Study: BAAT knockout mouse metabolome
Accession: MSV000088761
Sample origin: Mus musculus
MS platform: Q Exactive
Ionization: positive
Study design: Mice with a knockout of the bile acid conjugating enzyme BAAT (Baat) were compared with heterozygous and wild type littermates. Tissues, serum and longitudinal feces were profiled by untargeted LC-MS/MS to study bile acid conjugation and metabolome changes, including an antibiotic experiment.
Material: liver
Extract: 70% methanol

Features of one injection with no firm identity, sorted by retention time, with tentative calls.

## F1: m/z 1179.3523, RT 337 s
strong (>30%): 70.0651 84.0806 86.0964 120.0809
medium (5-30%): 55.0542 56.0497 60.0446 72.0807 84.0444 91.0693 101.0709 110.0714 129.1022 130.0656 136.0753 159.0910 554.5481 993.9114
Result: Small ions: 159.0910 C10H11N2+, 130.0656 C9H8N+, 110.0714 C5H8N3+, 101.0709 C4H9N2O+, 86.0964 C5H12N+, 84.0806 C5H10N+, 84.0444 C4H6NO+, 72.0807 C4H10N+, 70.0651 C4H8N+, 60.0446 C2H6NO+, 56.0497 C3H6N+, 55.0542 C4H7+. Often a marker: 110.0714 (histidine immonium), 86.0964 (leucine or isoleucine immonium), 84.0806 (lysine or pipecolate immonium); isomers are possible.

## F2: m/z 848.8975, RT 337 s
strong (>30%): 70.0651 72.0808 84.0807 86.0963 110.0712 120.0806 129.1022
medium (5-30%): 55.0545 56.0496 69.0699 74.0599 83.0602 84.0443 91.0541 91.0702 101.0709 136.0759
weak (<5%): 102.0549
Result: Small ions: 110.0712 C5H8N3+, 101.0709 C4H9N2O+, 91.0541 C7H7+, 86.0963 C5H12N+, 84.0807 C5H10N+, 84.0443 C4H6NO+, 83.0602 C4H7N2+, 74.0599 C3H8NO+, 72.0808 C4H10N+, 70.0651 C4H8N+, 69.0699 C5H9+, 56.0496 C3H6N+, 55.0545 C4H7+. Often a marker: 110.0712 (histidine immonium), 86.0963 (leucine or isoleucine immonium), 84.0807 (lysine or pipecolate immonium); isomers are possible.

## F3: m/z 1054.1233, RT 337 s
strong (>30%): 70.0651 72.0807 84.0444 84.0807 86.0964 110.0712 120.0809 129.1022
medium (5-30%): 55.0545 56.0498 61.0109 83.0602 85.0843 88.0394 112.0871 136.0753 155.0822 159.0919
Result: Small ions: 159.0919 C10H11N2+, 110.0712 C5H8N3+, 88.0394 C3H6NO2+, 86.0964 C5H12N+, 84.0807 C5H10N+, 84.0444 C4H6NO+, 83.0602 C4H7N2+, 72.0807 C4H10N+, 70.0651 C4H8N+, 56.0498 C3H6N+, 55.0545 C4H7+. Often a marker: 110.0712 (histidine immonium), 86.0964 (leucine or isoleucine immonium), 84.0807 (lysine or pipecolate immonium); isomers are possible.
